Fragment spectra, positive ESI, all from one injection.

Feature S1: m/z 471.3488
453.3368 999 C30H45O3+ (loss of H2O); 471.3496 750 C30H47O4+ precursor; 95.0859 614 C7H11+; 107.0858 593 C8H11+; 109.1015 545 C8H13+; 155.1429 530 C10H19O+; 81.0704 436 C6H9+; 137.1325 434 C10H17+; 454.3396 400; 121.1013 391 C9H13+
Annotation: Likely formula C30H46O4 ([M+H]+, ion C30H47O4+). (p = 0.82). tR 304 s.
Possible structures for C30H46O4 [M+H]+ (probability): 0.11 CC(C)C(=O)CCC(C)C1CCC2(C)C3=C(C(=O)CC12C)C1(C)CCC(O)C(C)(C)C1CC3=O | 0.04 11-Keto-beta-boswellic acid, CC1CCC2(C)CCC3(C)C(=CC(=O)C4C5(C)CCC(O)C(C)(C(=O)O)C5CCC43C)C2C1C | 0.85 none of these

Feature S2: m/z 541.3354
125.0962 999 C8H13O+; 189.1119 845 C9H17O4+; 109.1014 697 C8H13+; 89.0602 676 C4H9O2+; 97.1016 601 C7H13+; 227.1274 548 C12H19O4+; 369.2267 492; 399.2374 412; 133.0859 384 C6H13O3+; 541.3369 316 C27H50NaO9+ precursor
Annotation: Ion formula probably C27H50NaO9+. The call may need more than this one scan. (p = 0.63). tR 302 s.
Possible structures for C27H50O9 [M+Na]+ (probability): 0.08 CCCCCCCCC(CC(=O)O)OC(=O)CC(CCCCCCC)OC1OC(C)C(O)C(O)C1O (in silico) | 0.03 CCCCCCCC(CC(=O)OC)OC(=O)CC(CCCCCCC)OC1OC(C)C(O)C(O)C1O (in silico) | 0.89 none of these

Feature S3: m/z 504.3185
89.0602 999 C4H9O2+; 407.3362 735 C22H47O6+ (loss of H3NO3S); 133.0859 602 C6H13O3+; 239.1486 227 C10H23O6+; 408.3396 224; 85.1017 151 C6H13+; 177.1120 131 C8H17O4+; 257.2471 63 C16H33O2+; 87.0445 47 C4H7O2+; 90.0634 46
Annotation: [M+NH4]+ of C22H46O9S; probably C12-alkyl-5-ethoxy-sulfate, CCCCCCCCCCCCOCCOCCOCCOCCOCCOS(=O)(=O)O or a near isomer. Class: Organic sulfuric acids and derivatives. (p = 0.73). tR 322 s.
Possible structures for C22H46O9S [M+NH4]+ (probability): 0.73 C12-alkyl-5-ethoxy-sulfate, CCCCCCCCCCCCOCCOCCOCCOCCOCCOS(=O)(=O)O | 0.27 none of these

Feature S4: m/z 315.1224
149.0596 999 C9H9O2+ (loss of C9H10O3); 105.0338 189 C7H5O+; 150.0630 115; 187.1116 61 C13H15O+ (loss of C5H4O4); 90.0554 27; 106.0372 15; 88.0762 14; 95.0495 14; 95.0860 12; 81.0704 11
Annotation: Tentatively Diethylene glycol dibenzoate, O=C(OCCOCCOC(=O)c1ccccc1)c1ccccc1 (C18H18O5, [M+H]+). (p = 0.54). tR 309 s.
Possible structures for C18H18O5 [M+H]+ (probability): 0.54 Diethylene glycol dibenzoate, O=C(OCCOCCOC(=O)c1ccccc1)c1ccccc1 | 0.46 none of these

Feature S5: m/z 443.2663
89.0602 999 C4H9O2+; 133.0859 425 C6H13O3+; 195.1225 384 C8H19O5+; 363.3100 379 C20H43O5+ (loss of SO3); 85.1017 158 C6H13+; 177.1120 108 C8H17O4+; 364.3132 104; 107.0706 72 C4H11O3+; 151.0964 60 C6H15O4+; 90.0634 47
Annotation: [M+H]+ of C20H42O8S; probably CCCCCCCCCCCCOCCOCCOCCOCCOS(=O)(=O)O or a near isomer. Class: Organic sulfuric acids and derivatives. (p = 0.73). tR 321 s.
Possible structures for C20H42O8S [M+H]+ (probability): 0.73 CCCCCCCCCCCCOCCOCCOCCOCCOS(=O)(=O)O | 0.27 none of these

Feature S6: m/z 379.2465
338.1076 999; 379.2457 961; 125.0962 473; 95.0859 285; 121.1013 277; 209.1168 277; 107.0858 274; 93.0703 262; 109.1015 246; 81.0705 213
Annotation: Fragments with one fitting formula: 125.0962 C8H13O+, 121.1013 C9H13+, 109.1015 C8H13+, 107.0858 C8H11+, 95.0859 C7H11+, 93.0703 C7H9+, 81.0705 C6H9+. tR 301 s.

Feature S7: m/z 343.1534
163.0750 999 C10H11O2+ (loss of C10H12O3); 105.0337 747 C7H5O+; 164.0784 135; 106.0370 65; 95.0495 22; 240.2318 13
Annotation: Tentatively Di(propylene glycol) dibenzoate, CC(COCC(C)OC(=O)c1ccccc1)OC(=O)c1ccccc1 (C20H22O5, [M+H]+). Class: Benzene and substituted derivatives. (p = 0.61). tR 321 s.
Possible structures for C20H22O5 [M+H]+ (probability): 0.61 Di(propylene glycol) dibenzoate, CC(COCC(C)OC(=O)c1ccccc1)OC(=O)c1ccccc1 | 0.11 2-(2-benzoyloxypropoxy)propyl benzoate, CC(COC(=O)c1ccccc1)OCC(C)OC(=O)c1ccccc1 | 0.10 3-(3-benzoyloxypropoxy)propyl benzoate, O=C(OCCCOCCCOC(=O)c1ccccc1)c1ccccc1 | 0.09 2-(1-benzoyloxypropan-2-yloxy)propyl benzoate, CC(COC(=O)c1ccccc1)OC(C)COC(=O)c1ccccc1 | 0.09 none of these

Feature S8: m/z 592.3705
89.0601 999 C4H9O2+; 133.0858 597 C6H13O3+; 177.1119 226 C8H17O4+; 495.3885 183 C26H55O8+ (loss of H3NO3S); 87.0445 160 C4H7O2+; 102.0678 137; 80.0549 115; 85.1016 112 C6H13+; 124.0807 72; 496.3920 63
Annotation: Likely formula C26H54O11S ([M+NH4]+, ion C26H58NO11S+). Class: Organic sulfuric acids and derivatives. This scan alone may not settle the call. (p = 0.84). tR 327 s.
Possible structures for C26H54O11S [M+NH4]+ (probability): 0.45 CCCCCCCCCCCCOCCOCCOCCOCCOCCOCCOCCOS(=O)(=O)O | 0.55 none of these

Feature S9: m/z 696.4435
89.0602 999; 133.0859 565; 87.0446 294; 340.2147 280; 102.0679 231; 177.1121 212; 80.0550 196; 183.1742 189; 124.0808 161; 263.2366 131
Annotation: Tentative formulas, best first: C34H67NO11P+ (score 0.55, explains 90%); C36H62N3O10+ (score 0.15, explains 90%). Top candidate: [M+H]+ of C34H66NO11P. If C34H67NO11P+: fragment formulas: 263.2366 C18H31O+, 183.1742 C12H23O+, 177.1121 C8H17O4+, 133.0859 C6H13O3+, 89.0602 C4H9O2+, 87.0446 C4H7O2+. tR 301 s.

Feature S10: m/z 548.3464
89.0602 999 C4H9O2+; 133.0859 549 C6H13O3+; 451.3624 408 C24H51O7+ (loss of H3NO3S); 177.1120 182 C8H17O4+; 85.1017 141 C6H13+; 452.3658 135; 283.1747 112 C12H27O7+; 87.0445 91 C4H7O2+; 80.0550 81; 102.0679 80
Annotation: [M+NH4]+ of C24H50O10S; a weak lead is CCCCCCCCCCCCOCCOCCOCCOCCOCCOCCOS(=O)(=O)O or something close to it. Class: Organic sulfuric acids and derivatives. (p = 0.69). tR 326 s.
Possible structures for C24H50O10S [M+NH4]+ (probability): 0.69 CCCCCCCCCCCCOCCOCCOCCOCCOCCOCCOS(=O)(=O)O | 0.31 none of these

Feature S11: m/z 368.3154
106.0865 999 C4H12NO2+; 88.0762 450 C4H10NO+; 368.3155 146 C22H42NO3+ precursor; 307.2626 51 C20H35O2+ (loss of C2H7NO); 107.0899 48; 350.3048 35; 81.0704 31; 95.0859 26; 89.0793 23; 308.2659 15
Annotation: Likely the lipid FA 18:2 amide of diethanolamine (C22H41NO3, [M+H]+). (p = 0.70). tR 326 s.

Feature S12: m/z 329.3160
268.2631 999 C17H34NO+ (loss of C2H7NO); 269.2664 230; 329.3157 128 C19H41N2O2+ precursor; 109.1014 19; 173.1171 19; 95.0859 17; 270.2694 17; 81.0704 16; 211.2056 10
Annotation: [M+H]+ of C19H40N2O2; probably N,N-dimethyl-3-(tetradecanoylamino)propan-1-amine oxide, CCCCCCCCCCCCCC(=O)NCCC[N+](C)(C)[O-] or a near isomer. Class: Fatty Acyls. (p = 0.72). tR 300 s.
Possible structures for C19H40N2O2 [M+H]+ (probability): 0.72 N,N-dimethyl-3-(tetradecanoylamino)propan-1-amine oxide, CCCCCCCCCCCCCC(=O)NCCC[N+](C)(C)[O-] | 0.28 none of these

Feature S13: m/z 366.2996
106.0865 999 C4H12NO2+; 88.0762 480 C4H10NO+; 366.2999 104 C22H40NO3+ precursor; 107.0904 44; 348.2892 36; 305.2469 33; 89.0793 23; 81.0704 21; 95.0859 21; 93.0703 20
Annotation: A weak lead: FA 18:3 amide of diethanolamine, C22H39NO3, [M+H]+. (p = 0.65). tR 317 s.

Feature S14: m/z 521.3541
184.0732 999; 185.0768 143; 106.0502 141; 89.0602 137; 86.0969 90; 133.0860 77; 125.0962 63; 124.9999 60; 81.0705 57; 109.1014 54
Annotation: Fragments with one fitting formula: 133.0860 C6H13O3+, 125.0962 C8H13O+, 109.1014 C8H13+, 106.0502 C3H8NO3+, 89.0602 C4H9O2+, 86.0969 C5H12N+, 81.0705 C6H9+. tR 302 s.

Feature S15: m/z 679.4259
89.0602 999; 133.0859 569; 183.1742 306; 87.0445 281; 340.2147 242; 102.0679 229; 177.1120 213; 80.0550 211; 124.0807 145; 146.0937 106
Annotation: Fragments with one fitting formula: 133.0859 C6H13O3+, 89.0602 C4H9O2+, 87.0445 C4H7O2+. Possible markers: 133.0859 (polyethylene glycol unit), 89.0602 (polyethylene glycol unit). tR 300 s.

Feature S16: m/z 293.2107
293.2107 999 C18H29O3+ precursor; 277.2207 209; 151.1117 142 C10H15O+ (loss of C8H14O2); 95.0859 138 C7H11+ (loss of C11H18O3); 81.0704 132 C6H9+; 93.0713 95; 107.0858 92 C8H11+ (loss of C10H18O3); 99.0809 88 C6H11O+ (loss of C12H18O2); 109.1015 88 C8H13+ (loss of C10H16O3); 95.0495 88 C6H7O+ (loss of C12H22O2)
Annotation: Composition C18H29O3+; not identified further. Class: Fatty Acyls. (p = 1.00). tR 305 s.

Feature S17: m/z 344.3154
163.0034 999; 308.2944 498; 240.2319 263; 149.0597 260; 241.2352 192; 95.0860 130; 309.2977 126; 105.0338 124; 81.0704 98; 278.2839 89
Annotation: Likely formula C20H41NO3 ([M+H]+, ion C20H42NO3+). Much of the strong signal is not assigned to this ion. tR 302 s.

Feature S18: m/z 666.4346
184.0732 999 C5H15NO4P+; 89.0602 647 C4H9O2+; 133.0859 369 C6H13O3+; 87.0445 177 C4H7O2+; 177.1120 145 C8H17O4+; 102.0679 140; 80.0550 116; 124.0807 87; 86.0969 78 C5H12N+; 185.0768 56
Annotation: A weak lead: PC 25:1;O2, C33H64NO10P, [M+H]+. (p = 0.52). tR 326 s.

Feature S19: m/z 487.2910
89.0602 999 C4H9O2+; 133.0859 532 C6H13O3+; 407.3361 212 C22H47O6+ (loss of SO3); 239.1486 197 C10H23O6+; 85.1017 177 C6H13+; 177.1119 110 C8H17O4+; 408.3384 63; 257.2471 47 C16H33O2+; 90.0635 46; 151.0965 44 C6H15O4+
Annotation: [M+H]+ of C22H46O9S; a weak lead is C12-alkyl-5-ethoxy-sulfate, CCCCCCCCCCCCOCCOCCOCCOCCOCCOS(=O)(=O)O or something close to it. Class: Organic sulfuric acids and derivatives. (p = 0.62). tR 322 s.
Possible structures for C22H46O9S [M+H]+ (probability): 0.62 C12-alkyl-5-ethoxy-sulfate, CCCCCCCCCCCCOCCOCCOCCOCCOCCOS(=O)(=O)O | 0.38 none of these

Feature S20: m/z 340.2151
183.1743 999 C12H23O+ (loss of C3H11NO4S); 95.0860 556 C7H11+; 109.1015 461 C8H13+; 85.1017 260 C6H13+; 81.0704 239 C6H9+; 83.0861 199 C6H11+; 184.1777 170; 158.0481 148; 293.2108 127; 97.1016 126 C7H13+
Annotation: Ion formula probably C15H34NO5S+. Another ion of the same compound would help confirm this. (p = 0.67). tR 300 s.

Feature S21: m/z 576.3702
89.0602 999 C4H9O2+; 133.0859 589 C6H13O3+; 125.0961 325 C8H13O+; 227.1274 322 C12H19O4+; 189.1119 297 C9H17O4+; 102.0679 274; 80.0550 269; 87.0445 256 C4H7O2+; 97.1016 206 C7H13+; 109.1014 197 C8H13+
Annotation: Ion formula probably C29H54NO10+. tR 302 s.

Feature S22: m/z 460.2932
363.3099 999 C20H43O5+ (loss of H3NO3S); 89.0602 926 C4H9O2+; 133.0859 441 C6H13O3+; 195.1225 431 C8H19O5+; 364.3133 270; 85.1016 146 C6H13+; 177.1119 121 C8H17O4+; 107.0705 68 C4H11O3+; 151.0963 60 C6H15O4+; 90.0634 49
Annotation: [M+NH4]+ of C20H42O8S; probably CCCCCCCCCCCCOCCOCCOCCOCCOS(=O)(=O)O or a near isomer. Class: Organic sulfuric acids and derivatives. (p = 0.75). tR 321 s.
Possible structures for C20H42O8S [M+NH4]+ (probability): 0.75 CCCCCCCCCCCCOCCOCCOCCOCCOS(=O)(=O)O | 0.25 none of these

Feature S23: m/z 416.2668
151.0964 999 C6H15O4+; 89.0602 977 C4H9O2+; 319.2839 944 C18H39O4+ (loss of H3NO3S); 133.0859 347 C6H13O3+; 320.2872 228; 85.1017 158 C6H13+; 152.0998 74; 107.0705 66 C4H11O3+; 90.0634 47; 257.2470 44 C16H33O2+ (loss of C2H9NO5S)
Annotation: [M+NH4]+ of C18H38O7S; probably 2-[2-(2-dodecoxyethoxy)ethoxy]ethyl hydrogen sulfate, CCCCCCCCCCCCOCCOCCOCCOS(=O)(=O)O or a near isomer. Class: Organic sulfuric acids and derivatives. (p = 0.70). tR 320 s.
Possible structures for C18H38O7S [M+NH4]+ (probability): 0.70 2-[2-(2-dodecoxyethoxy)ethoxy]ethyl hydrogen sulfate, CCCCCCCCCCCCOCCOCCOCCOS(=O)(=O)O | 0.30 none of these

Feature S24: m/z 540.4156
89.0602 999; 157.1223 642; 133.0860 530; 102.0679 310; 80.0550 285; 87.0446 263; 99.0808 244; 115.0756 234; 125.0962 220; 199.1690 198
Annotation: Fragments with one fitting formula: 157.1223 C9H17O2+, 133.0860 C6H13O3+, 125.0962 C8H13O+, 115.0756 C6H11O2+, 99.0808 C6H11O+, 89.0602 C4H9O2+, 87.0446 C4H7O2+. Possible markers: 133.0860 (polyethylene glycol unit), 89.0602 (polyethylene glycol unit). tR 305 s.

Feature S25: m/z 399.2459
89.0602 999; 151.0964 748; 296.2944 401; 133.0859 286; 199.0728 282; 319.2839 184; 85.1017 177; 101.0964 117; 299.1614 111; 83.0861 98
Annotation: Fragments with one fitting formula: 133.0859 C6H13O3+, 101.0964 C6H13O+, 89.0602 C4H9O2+, 85.1017 C6H13+, 83.0861 C6H11+. Possible markers: 133.0859 (polyethylene glycol unit), 89.0602 (polyethylene glycol unit). tR 321 s.

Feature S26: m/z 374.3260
255.2316 999 C16H31O2+ (loss of C5H13NO2); 374.3260 246 C21H44NO4+ precursor; 256.2349 204; 95.0859 23; 109.1015 15; 85.0289 15; 81.0704 14
Annotation: [M]+ of C21H44NO4; probably bis(2-hydroxyethyl)-methyl-(2-tetradecanoyloxyethyl)azanium, CCCCCCCCCCCCCC(=O)OCC[N+](C)(CCO)CCO or a near isomer. (p = 0.73). tR 309 s.
Possible structures for C21H44NO4 [M]+ (probability): 0.73 bis(2-hydroxyethyl)-methyl-(2-tetradecanoyloxyethyl)azanium, CCCCCCCCCCCCCC(=O)OCC[N+](C)(CCO)CCO | 0.27 none of these

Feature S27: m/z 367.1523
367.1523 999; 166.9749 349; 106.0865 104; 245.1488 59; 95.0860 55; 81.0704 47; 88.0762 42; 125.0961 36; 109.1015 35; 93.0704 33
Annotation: Fragments with one fitting formula: 125.0961 C8H13O+, 109.1015 C8H13+, 106.0865 C4H12NO2+, 95.0860 C7H11+, 93.0704 C7H9+, 88.0762 C4H10NO+, 81.0704 C6H9+. tR 300 s.

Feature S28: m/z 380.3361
89.0602 999; 133.0859 416; 363.3099 384 C20H43O5+ (loss of NH3); 195.1225 338 C8H19O5+ (loss of C12H27N); 85.1017 168 C6H13+; 364.3135 117; 177.1120 107; 107.0705 77 C4H11O3+; 151.0964 57 C6H15O4+; 90.0634 52
Annotation: [M+NH4]+ of C20H42O5; probably 3,6,9,12-Tetraoxatetracosan-1-ol, CCCCCCCCCCCCOCCOCCOCCOCCO or a near isomer. Class: Organooxygen compounds. (p = 0.82). tR 321 s.
Possible structures for C20H42O5 [M+NH4]+ (probability): 0.82 3,6,9,12-Tetraoxatetracosan-1-ol, CCCCCCCCCCCCOCCOCCOCCOCCO | 0.06 2-[2-[2-[2-(3-methylundecoxy)ethoxy]ethoxy]ethoxy]ethanol, CCCCCCCCC(C)CCOCCOCCOCCOCCO | 0.12 none of these

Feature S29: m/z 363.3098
89.0602 999; 133.0859 344; 195.1224 199 C8H19O5+ (loss of C12H24); 85.1017 176 C6H13+; 363.3103 72 C20H43O5+ precursor; 177.1120 65; 151.0964 63 C6H15O4+; 107.0705 58 C4H11O3+; 90.0635 53; 243.0989 47
Annotation: [M+H]+ of C20H42O5; a weak lead is 3,6,9,12-Tetraoxatetracosan-1-ol, CCCCCCCCCCCCOCCOCCOCCOCCO or something close to it. Class: Organooxygen compounds. (p = 0.57). tR 321 s.
Possible structures for C20H42O5 [M+H]+ (probability): 0.30 3,6,9,12-Tetraoxatetracosan-1-ol, CCCCCCCCCCCCOCCOCCOCCOCCO | 0.03 2-[2-[2-[2-(3-methylundecoxy)ethoxy]ethoxy]ethoxy]ethanol, CCCCCCCCC(C)CCOCCOCCOCCOCCO | 0.67 none of these

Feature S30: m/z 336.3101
89.0602 999; 151.0964 721 C6H15O4+ (loss of C12H27N); 133.0859 307; 319.2841 243 C18H39O4+ (loss of NH3); 85.1017 176 C6H13+; 107.0705 68 C4H11O3+; 320.2877 65; 152.0998 57; 90.0635 50; 97.1015 38
Annotation: [M+NH4]+ of C18H38O4; probably Triethylene Glycol Monododecyl Ether, CCCCCCCCCCCCOCCOCCOCCO or a near isomer. Class: Organooxygen compounds. (p = 0.71). tR 321 s.
Possible structures for C18H38O4 [M+NH4]+ (probability): 0.71 Triethylene Glycol Monododecyl Ether, CCCCCCCCCCCCOCCOCCOCCO | 0.06 2-[2-[2-(10-methylundecoxy)ethoxy]ethoxy]ethanol, CC(C)CCCCCCCCCOCCOCCOCCO | 0.05 2-[2-[2-(3-methylundecoxy)ethoxy]ethoxy]ethanol, CCCCCCCCC(C)CCOCCOCCOCCO | 0.04 2-[2-[2-(9-methylundecoxy)ethoxy]ethoxy]ethanol, CCC(C)CCCCCCCCOCCOCCOCCO | 0.03 2-[2-[2-(5-methylundecoxy)ethoxy]ethoxy]ethanol, CCCCCCC(C)CCCCOCCOCCOCCO | 0.11 none of these

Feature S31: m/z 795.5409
795.5428 999 C39H80NaO14+ precursor; 89.0601 470 C4H9O2+; 133.0858 264 C6H13O3+; 87.0445 154 C4H7O2+; 177.1120 91 C8H17O4+; 102.0678 79; 80.0549 75; 124.0806 49; 117.0911 48 C6H13O2+; 85.1016 37 C6H13+
Annotation: Ion formula probably C39H80NaO14+. Another ion of the same compound would help confirm this. (p = 0.65). tR 329 s.

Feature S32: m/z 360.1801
149.0597 999 C9H9O2+; 106.0502 355 C3H8NO3+; 150.0630 189; 105.0338 142 C7H5O+; 95.0859 91 C7H11+; 107.0858 81 C8H11+; 125.0962 80 C8H13O+; 121.1013 74 C9H13+; 81.0704 74 C6H9+; 109.1027 69
Annotation: Ion formula probably C20H26NO5+. This scan alone may not settle the call. (p = 0.72). tR 303 s.
Possible structures for C20H25NO5 [M+H]+ (probability): 0.12 CCOC(=O)C1=C(C)NC(C)=C(C(=O)OCC)C1c1cccc(OC)c1 | 0.88 none of these

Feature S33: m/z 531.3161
89.0601 999 C4H9O2+; 133.0858 514 C6H13O3+; 177.1119 147 C8H17O4+; 85.1016 142 C6H13+; 283.1745 89 C12H27O7+; 87.0445 79 C4H7O2+; 451.3626 74 C24H51O7+ (loss of SO3); 80.0549 66; 102.0678 56; 90.0634 48
Annotation: [M+H]+ of C24H50O10S; a weak lead is CCCCCCCCCCCCOCCOCCOCCOCCOCCOCCOS(=O)(=O)O or something close to it. (p = 0.60). tR 327 s.
Possible structures for C24H50O10S [M+H]+ (probability): 0.60 CCCCCCCCCCCCOCCOCCOCCOCCOCCOCCOS(=O)(=O)O | 0.40 none of these

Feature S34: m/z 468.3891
89.0602 999; 133.0859 542; 451.3634 193 C24H51O7+ (loss of NH3); 177.1119 181; 85.1017 177 C6H13+; 283.1746 133 C12H27O7+ (loss of C12H27N); 257.2471 68 C16H33O2+; 452.3660 64; 87.0445 41 C4H7O2+; 90.0634 41
Annotation: Likely formula C24H50O7 ([M+NH4]+, ion C24H54NO7+). Class: Organooxygen compounds. (p = 0.80). tR 327 s.
Possible structures for C24H50O7 [M+NH4]+ (probability): 0.38 Hexaethylene glycol monododecyl ether, CCCCCCCCCCCCOCCOCCOCCOCCOCCOCCO | 0.05 CCCCCCCCCCC(C)OCCOCCOCCOCCOCCOCCO (in silico) | 0.57 none of these

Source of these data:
Species: Homo sapiens
MS platform: Q Exactive
Preparation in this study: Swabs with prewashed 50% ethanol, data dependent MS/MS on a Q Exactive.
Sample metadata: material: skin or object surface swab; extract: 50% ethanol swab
Data set: MS Group 4 Person 4.1 through 4.4
